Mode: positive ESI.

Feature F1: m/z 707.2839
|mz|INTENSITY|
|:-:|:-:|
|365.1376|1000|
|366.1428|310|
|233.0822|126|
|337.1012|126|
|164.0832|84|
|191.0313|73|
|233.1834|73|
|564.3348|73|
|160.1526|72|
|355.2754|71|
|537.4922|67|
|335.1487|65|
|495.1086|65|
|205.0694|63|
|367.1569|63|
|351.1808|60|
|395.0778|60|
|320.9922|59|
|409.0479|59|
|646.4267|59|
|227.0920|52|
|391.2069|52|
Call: Tentative composition C40H44NaO10+. Estimated probability 0.57. Observed at 7.5 min.
Fragment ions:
- 191.0313 C8H8NaO4+
- 205.0694 C8H13O6+
- 335.1487 C18H23O6+
- 351.1808 C19H27O6+
- 365.1376 C22H21O5+
- 391.2069 C20H32NaO6+

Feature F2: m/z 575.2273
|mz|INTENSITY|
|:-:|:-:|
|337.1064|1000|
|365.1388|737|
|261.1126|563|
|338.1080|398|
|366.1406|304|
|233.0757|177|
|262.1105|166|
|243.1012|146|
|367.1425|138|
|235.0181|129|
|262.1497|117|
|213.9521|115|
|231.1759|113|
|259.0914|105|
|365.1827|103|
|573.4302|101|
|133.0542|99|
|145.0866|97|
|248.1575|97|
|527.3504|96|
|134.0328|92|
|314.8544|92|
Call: Likely formula C31H36O9 ([M+Na]+, ion C31H36NaO9+). A better scan would help confirm this. Estimated probability 0.73. Observed at 7.2 min.
Fragment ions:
- 243.1012 C15H15O3+
- 259.0914 C13H16NaO4+
- 261.1126 C15H17O4+
- 337.1064 C20H17O5+
- 365.1388 C22H21O5+

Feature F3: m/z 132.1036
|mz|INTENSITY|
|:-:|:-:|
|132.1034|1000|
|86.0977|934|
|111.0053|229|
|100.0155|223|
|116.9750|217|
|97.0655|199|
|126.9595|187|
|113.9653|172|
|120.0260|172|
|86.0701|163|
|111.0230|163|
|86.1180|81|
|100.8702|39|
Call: Neutral losses: H2O + NH3 to 97.0655, CH2O2 to 86.0977. No confident formula. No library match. Observed at 7.3 min.

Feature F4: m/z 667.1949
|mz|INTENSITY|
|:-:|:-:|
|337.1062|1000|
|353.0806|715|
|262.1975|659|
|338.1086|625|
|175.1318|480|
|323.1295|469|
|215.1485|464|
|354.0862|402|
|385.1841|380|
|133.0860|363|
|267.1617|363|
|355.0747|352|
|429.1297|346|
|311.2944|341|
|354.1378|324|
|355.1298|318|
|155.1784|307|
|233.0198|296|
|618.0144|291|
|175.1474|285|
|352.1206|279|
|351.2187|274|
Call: By mass alone: 155.1784 C11H23+, 133.0860 C6H13O3+. Possible markers: 133.0860 (polyethylene glycol unit). No confident formula. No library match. Observed at 7.5 min.

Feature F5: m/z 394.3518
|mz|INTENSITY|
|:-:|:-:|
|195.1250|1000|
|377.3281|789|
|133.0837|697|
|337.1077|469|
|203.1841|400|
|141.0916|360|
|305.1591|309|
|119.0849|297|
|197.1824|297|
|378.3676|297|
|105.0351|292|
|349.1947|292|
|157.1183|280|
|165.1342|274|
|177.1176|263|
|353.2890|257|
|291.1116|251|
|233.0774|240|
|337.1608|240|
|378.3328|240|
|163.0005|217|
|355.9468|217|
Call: Tentative composition C21H48NO5+. A better scan would help confirm this. Some main peaks are unassigned, so the spectrum may be mixed. Observed at 6.9 min.

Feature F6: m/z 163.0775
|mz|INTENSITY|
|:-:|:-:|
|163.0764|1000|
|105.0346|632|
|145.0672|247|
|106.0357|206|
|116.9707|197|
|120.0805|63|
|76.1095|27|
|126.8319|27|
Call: Neutral losses: H2O to 145.0672. No confident formula. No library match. Observed at 7.1 min.

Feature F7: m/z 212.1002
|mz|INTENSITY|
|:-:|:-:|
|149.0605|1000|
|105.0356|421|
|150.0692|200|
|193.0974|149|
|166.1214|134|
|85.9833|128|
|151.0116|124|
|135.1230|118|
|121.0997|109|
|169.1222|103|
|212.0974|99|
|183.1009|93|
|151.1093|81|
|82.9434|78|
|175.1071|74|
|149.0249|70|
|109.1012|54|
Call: No confident formula. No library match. Observed at 6.8 min.

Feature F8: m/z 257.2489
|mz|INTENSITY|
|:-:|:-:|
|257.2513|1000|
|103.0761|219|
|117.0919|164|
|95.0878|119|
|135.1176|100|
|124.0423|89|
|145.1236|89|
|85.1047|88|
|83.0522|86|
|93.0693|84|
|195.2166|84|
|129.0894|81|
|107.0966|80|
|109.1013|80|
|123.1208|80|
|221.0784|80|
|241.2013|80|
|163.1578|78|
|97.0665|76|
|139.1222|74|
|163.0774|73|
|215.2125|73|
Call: No confident formula. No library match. Observed at 7.7 min.

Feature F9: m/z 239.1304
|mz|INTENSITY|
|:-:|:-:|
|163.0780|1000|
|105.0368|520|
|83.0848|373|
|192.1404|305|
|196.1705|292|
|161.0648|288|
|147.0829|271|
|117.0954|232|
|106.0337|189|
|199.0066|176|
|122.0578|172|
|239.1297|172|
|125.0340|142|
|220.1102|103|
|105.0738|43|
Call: By mass alone: 83.0848 C6H11+. Formula candidates: C10H23O4S+, score 0.20. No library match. Observed at 7.1 min.

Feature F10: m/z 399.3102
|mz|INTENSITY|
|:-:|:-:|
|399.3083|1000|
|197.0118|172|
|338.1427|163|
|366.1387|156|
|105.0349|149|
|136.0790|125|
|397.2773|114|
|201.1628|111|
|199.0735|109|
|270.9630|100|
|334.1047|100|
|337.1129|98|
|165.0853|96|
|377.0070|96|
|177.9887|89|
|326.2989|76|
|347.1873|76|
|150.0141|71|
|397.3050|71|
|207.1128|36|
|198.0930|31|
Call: Tentative composition C21H44NaO5+. This ion alone may not settle the call. Observed at 6.8 min.

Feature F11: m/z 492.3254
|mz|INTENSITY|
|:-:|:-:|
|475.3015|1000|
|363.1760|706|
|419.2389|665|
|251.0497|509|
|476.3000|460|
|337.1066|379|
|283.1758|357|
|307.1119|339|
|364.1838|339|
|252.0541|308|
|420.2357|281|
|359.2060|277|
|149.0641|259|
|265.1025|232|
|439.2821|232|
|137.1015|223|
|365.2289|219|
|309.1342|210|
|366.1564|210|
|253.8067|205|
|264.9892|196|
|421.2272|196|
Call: Tentative composition C28H47NO4P+. This spectrum alone may not be enough to confirm it. Some main peaks are unassigned, so the spectrum may be mixed. Observed at 7.4 min.

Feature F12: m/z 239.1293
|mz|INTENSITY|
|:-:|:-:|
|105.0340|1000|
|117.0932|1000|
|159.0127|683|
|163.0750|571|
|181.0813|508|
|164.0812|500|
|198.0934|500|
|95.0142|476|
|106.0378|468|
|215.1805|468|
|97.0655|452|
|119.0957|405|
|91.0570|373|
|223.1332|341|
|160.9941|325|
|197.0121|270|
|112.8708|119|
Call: Tentative composition C13H19O4+. This spectrum alone may not be enough to confirm it. Some main peaks are unassigned, so the spectrum may be mixed. Observed at 6.8 min.

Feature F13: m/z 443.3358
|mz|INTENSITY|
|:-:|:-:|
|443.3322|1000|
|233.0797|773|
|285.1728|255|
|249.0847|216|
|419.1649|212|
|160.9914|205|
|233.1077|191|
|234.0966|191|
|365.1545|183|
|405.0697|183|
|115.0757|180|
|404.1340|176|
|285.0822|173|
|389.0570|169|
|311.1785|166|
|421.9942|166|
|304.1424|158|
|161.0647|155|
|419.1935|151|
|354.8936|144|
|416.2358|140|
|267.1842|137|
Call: Tentative composition C23H48NaO6+. This ion alone may not settle the call. Some main peaks are unassigned, so the spectrum may be mixed. Observed at 6.9 min.

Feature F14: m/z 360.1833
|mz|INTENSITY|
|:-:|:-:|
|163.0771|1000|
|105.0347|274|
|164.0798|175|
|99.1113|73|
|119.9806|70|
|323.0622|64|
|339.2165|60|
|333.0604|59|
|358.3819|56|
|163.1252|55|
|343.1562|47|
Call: Composition C20H26NO5+; not identified further. A better scan would help confirm this. Some main peaks are unassigned, so the spectrum may be mixed. Observed at 7.2 min.

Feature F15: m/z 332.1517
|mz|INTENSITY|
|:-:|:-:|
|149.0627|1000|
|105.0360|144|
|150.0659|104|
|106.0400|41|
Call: Composition C18H22NO5+; not identified further. A better scan would help confirm this. Some main peaks are unassigned, so the spectrum may be mixed. Observed at 7.1 min.

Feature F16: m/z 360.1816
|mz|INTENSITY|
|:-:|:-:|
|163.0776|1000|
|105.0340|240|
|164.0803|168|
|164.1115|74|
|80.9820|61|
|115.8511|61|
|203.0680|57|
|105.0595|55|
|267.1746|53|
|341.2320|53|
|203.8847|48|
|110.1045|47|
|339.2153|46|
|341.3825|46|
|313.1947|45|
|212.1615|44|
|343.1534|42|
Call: Composition C20H26NO5+; not identified further. A better scan would help confirm this. Some main peaks are unassigned, so the spectrum may be mixed. Observed at 7.2 min.

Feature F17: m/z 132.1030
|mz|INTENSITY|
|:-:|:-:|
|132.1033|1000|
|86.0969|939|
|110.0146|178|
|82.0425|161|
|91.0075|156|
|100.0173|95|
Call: Neutral losses: CH2O2 to 86.0969. By mass alone: 86.0969 C5H12N+. Possible markers: 86.0969 (leucine or isoleucine immonium). No confident formula. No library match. Observed at 6.8 min.

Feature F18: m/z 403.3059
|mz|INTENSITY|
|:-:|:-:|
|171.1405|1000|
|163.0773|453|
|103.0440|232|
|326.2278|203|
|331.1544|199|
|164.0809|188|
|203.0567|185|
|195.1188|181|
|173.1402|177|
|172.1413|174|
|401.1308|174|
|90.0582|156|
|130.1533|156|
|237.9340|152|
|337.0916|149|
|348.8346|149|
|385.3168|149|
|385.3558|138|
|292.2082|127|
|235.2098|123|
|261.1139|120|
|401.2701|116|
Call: Tentative composition C22H43O6+. A better scan would help confirm this. Some main peaks are unassigned, so the spectrum may be mixed. Observed at 7.5 min.

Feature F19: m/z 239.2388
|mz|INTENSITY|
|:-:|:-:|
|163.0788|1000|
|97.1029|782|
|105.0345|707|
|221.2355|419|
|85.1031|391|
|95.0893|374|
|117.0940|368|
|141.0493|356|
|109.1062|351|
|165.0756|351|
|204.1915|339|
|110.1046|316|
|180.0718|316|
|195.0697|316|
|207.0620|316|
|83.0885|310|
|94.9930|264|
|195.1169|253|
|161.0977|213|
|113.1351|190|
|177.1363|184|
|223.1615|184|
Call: Tentative composition C16H31O+. A better scan would help confirm this. Some main peaks are unassigned, so the spectrum may be mixed. Observed at 7.7 min.

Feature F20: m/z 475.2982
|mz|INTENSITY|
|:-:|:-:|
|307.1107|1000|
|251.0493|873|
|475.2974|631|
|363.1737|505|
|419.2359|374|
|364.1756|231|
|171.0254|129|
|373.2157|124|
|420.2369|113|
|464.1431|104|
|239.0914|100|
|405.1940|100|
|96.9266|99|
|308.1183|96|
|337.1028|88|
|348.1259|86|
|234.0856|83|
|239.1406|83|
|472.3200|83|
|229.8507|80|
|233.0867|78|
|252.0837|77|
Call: Tentative composition C28H44O4P+. A better scan would help confirm this. Observed at 7.4 min.

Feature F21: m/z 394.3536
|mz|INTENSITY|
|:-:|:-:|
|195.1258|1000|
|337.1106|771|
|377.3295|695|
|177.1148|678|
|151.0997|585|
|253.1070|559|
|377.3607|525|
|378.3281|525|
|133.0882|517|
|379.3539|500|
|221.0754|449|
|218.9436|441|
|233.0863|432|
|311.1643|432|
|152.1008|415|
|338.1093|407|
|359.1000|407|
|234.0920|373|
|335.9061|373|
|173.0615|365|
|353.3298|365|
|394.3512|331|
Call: Tentative composition C21H48NO5+. A better scan would help confirm this. Some main peaks are unassigned, so the spectrum may be mixed. Observed at 7.0 min.

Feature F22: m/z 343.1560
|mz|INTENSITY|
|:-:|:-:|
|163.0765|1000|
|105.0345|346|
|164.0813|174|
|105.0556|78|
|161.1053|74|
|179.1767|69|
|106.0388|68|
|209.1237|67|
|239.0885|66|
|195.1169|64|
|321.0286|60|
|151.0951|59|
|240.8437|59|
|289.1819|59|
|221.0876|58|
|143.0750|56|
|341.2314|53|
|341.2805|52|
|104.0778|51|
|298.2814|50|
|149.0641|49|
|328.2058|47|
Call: Composition C20H23O5+; not identified further. A better scan would help confirm this. Observed at 7.7 min.

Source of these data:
Organism or sample type: Homo sapiens
Instrument: maXis
Preparation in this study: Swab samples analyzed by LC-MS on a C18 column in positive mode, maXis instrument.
Material: surfboard swab
Method: C18 column, positive mode, maXis
Study: Surferbiome London
MassIVE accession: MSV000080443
